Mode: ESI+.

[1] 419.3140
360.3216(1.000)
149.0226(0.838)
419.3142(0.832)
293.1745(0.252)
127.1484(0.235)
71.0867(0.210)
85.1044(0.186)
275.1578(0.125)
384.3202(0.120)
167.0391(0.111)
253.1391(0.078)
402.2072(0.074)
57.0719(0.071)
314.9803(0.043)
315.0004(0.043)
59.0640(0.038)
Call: Ion formula C26H43O4+; adduct and structure open. This scan alone may not settle the call. Observed at 4.5 min.

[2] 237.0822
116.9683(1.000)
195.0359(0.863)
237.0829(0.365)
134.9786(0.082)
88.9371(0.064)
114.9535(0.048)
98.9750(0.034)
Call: Reads as calcium adduct ion (CaC8H21O3S+). Observed at 5.0 min.

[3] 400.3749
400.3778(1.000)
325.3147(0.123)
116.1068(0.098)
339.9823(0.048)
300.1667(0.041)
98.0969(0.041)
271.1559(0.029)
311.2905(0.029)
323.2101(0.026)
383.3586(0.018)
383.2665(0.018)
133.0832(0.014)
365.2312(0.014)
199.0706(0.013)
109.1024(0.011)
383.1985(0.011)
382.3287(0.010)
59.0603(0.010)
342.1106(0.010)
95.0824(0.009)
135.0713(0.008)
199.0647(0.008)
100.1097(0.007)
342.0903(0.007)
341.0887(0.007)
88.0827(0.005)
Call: Best ion formula, uncertain: C24H50NO3+. This scan alone may not settle the call. Observed at 4.5 min.

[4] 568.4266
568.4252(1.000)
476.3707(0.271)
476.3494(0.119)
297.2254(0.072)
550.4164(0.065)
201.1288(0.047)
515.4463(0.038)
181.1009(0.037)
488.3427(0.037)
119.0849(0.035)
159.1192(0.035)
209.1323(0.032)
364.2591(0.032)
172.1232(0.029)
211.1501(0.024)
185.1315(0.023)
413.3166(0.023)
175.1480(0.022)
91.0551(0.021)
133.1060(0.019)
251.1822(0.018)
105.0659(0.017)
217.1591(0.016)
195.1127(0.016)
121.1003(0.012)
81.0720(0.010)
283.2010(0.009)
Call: Mass differences fit H2O to 550.4164. Small ions: 91.0551 C7H7+. No confident formula. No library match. Observed at 4.6 min.

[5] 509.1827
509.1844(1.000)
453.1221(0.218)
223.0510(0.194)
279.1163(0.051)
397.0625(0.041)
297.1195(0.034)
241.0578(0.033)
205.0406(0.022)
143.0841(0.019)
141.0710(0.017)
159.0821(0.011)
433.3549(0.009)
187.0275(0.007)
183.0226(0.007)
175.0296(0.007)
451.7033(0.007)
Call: Likely metal adduct ion. Observed at 4.8 min.

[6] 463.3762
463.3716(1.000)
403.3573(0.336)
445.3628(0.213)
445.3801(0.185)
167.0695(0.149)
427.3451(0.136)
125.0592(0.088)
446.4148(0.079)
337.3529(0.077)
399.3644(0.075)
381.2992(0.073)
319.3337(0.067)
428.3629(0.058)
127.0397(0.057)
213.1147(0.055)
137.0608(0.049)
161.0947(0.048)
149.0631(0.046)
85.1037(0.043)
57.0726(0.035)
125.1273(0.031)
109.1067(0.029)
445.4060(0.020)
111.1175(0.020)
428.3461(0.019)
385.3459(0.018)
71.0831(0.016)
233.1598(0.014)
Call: Mass differences fit C2H4O2 to 403.3573, CH2O2 + H2O to 399.3644. Small ions: 137.0608 C8H9O2+, 127.0397 C6H7O3+, 111.1175 C8H15+. No confident formula. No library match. Observed at 5.0 min.

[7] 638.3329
621.3085(1.000) C33H51O7P2+ (NH3 lost)
509.1829(0.221) C25H35O7P2+ (C8H19N lost)
565.2458(0.160) C29H43O7P2+ (C4H11N lost)
638.3301(0.158) C33H54NO7P2+ (precursor)
453.1241(0.059) C21H27O7P2+ (C12H27N lost)
335.1754(0.045)
223.0529(0.037)
279.1146(0.033)
Call: Best ion formula, uncertain: C33H54NO7P2+. Observed at 4.7 min.
Possible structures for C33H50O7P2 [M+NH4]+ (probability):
- CC(C)(C)c1ccc(OP2OCC3(CO2)COP(=O)(Oc2ccc(C(C)(C)C)cc2C(C)(C)C)OC3)c(C(C)(C)C)c1 (39%)
- other (61%)

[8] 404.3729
369.3368(1.000) C23H45O3+ (H2O + NH3 lost)
387.3474(0.557) C23H47O4+ (NH3 lost)
295.3008(0.193) C20H39O+ (C3H11NO3 lost)
404.3727(0.092) C23H50NO4+ (precursor)
313.3109(0.056) C20H41O2+ (C3H9NO2 lost)
95.0862(0.031)
Call: Tentatively the lipid MG 20:0 (C23H46O4, [M+NH4]+). Observed at 4.7 min.

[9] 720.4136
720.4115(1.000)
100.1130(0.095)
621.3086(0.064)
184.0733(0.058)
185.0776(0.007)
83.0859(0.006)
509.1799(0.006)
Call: Small ions: 100.1130 C6H14N+, 83.0859 C6H11+. No confident formula. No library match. Observed at 4.9 min.

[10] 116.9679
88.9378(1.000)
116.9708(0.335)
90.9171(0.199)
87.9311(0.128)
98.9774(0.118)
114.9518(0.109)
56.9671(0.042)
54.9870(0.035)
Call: Likely inorganic or metal-containing ion. Observed at 4.6 min.

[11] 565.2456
565.2458(1.000) C29H43O7P2+ (precursor)
509.1835(0.724) C25H35O7P2+ (C4H8 lost)
453.1214(0.196) C21H27O7P2+ (C8H16 lost)
223.0516(0.178) C11H12O3P+
279.1140(0.103)
335.1768(0.065)
397.0580(0.049) C17H19O7P2+ (C12H24 lost)
271.2064(0.045) C19H27O+
215.1425(0.029)
297.1258(0.024)
413.3220(0.022)
Call: Best ion formula, uncertain: C29H43O7P2+. Observed at 4.8 min.

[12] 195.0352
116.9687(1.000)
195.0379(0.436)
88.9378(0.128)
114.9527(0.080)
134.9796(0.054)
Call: Likely inorganic or metal-containing ion. Observed at 5.0 min.

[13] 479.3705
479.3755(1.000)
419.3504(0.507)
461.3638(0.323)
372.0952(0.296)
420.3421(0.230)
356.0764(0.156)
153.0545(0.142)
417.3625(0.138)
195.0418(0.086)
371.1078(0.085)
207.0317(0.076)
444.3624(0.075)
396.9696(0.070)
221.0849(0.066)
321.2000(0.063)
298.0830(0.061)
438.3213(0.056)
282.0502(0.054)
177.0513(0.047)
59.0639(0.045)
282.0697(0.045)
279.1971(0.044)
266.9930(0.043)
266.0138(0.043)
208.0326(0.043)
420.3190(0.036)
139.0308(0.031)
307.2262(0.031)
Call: Best ion formula, uncertain: C29H51O5+. Observed at 4.5 min.

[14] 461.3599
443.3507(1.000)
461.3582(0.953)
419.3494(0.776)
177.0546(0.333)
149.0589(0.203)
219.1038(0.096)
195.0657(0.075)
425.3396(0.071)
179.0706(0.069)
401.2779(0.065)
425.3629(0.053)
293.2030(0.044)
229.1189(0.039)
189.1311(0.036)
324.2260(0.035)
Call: Mass differences fit H2O to 443.3507, C2H2O to 419.3494. Ranked ion formulas (unconfirmed): C29H49O4+ 0.82. Under C29H49O4+: assigned ions: 443.3507 C29H47O3+, 425.3396 C29H45O2+, 419.3494 C27H47O3+, 195.0657 C10H11O4+, 179.0706 C10H11O3+, 177.0546 C10H9O3+, 149.0589 C9H9O2+. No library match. Observed at 4.5 min.

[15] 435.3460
435.3438(1.000) C27H47O4+ (precursor)
153.0543(0.142) C8H9O3+
309.2061(0.112) C18H29O4+ (C9H18 lost)
417.3374(0.105) C27H45O3+ (H2O lost)
365.2671(0.098) C22H37O4+ (C5H10 lost)
323.2211(0.090) C19H31O4+ (C8H16 lost)
295.1865(0.081)
351.2466(0.077)
337.2380(0.070) C20H33O4+ (C7H14 lost)
281.1724(0.064)
379.2827(0.062) C23H39O4+ (C4H8 lost)
376.2836(0.052)
375.3268(0.052) C25H43O2+ (C2H4O2 lost)
267.1550(0.048)
277.1787(0.040) C17H25O3+ (C10H22O lost)
305.2113(0.037) C19H29O3+ (C8H18O lost)
179.1062(0.036) C11H15O2+
361.2743(0.035) C23H37O3+ (C4H10O lost)
291.1969(0.033) C18H27O3+ (C9H20O lost)
125.0600(0.032) C7H9O2+
239.1276(0.032) C13H19O4+ (C14H28 lost)
319.2233(0.031)
165.0914(0.030) C10H13O2+
225.1098(0.029)
209.1143(0.029)
235.1307(0.029)
193.1247(0.028)
249.1845(0.027) C16H25O2+ (C11H22O2 lost)
Call: Best ion formula, uncertain: C27H47O4+. Observed at 4.6 min.

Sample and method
Organism or sample type: Homo sapiens
Study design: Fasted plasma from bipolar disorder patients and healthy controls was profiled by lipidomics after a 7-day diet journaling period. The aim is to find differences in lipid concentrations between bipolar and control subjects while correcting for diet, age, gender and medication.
Clinical group: healthy control
Method: positive mode QTOF
Material: fasted plasma
Title: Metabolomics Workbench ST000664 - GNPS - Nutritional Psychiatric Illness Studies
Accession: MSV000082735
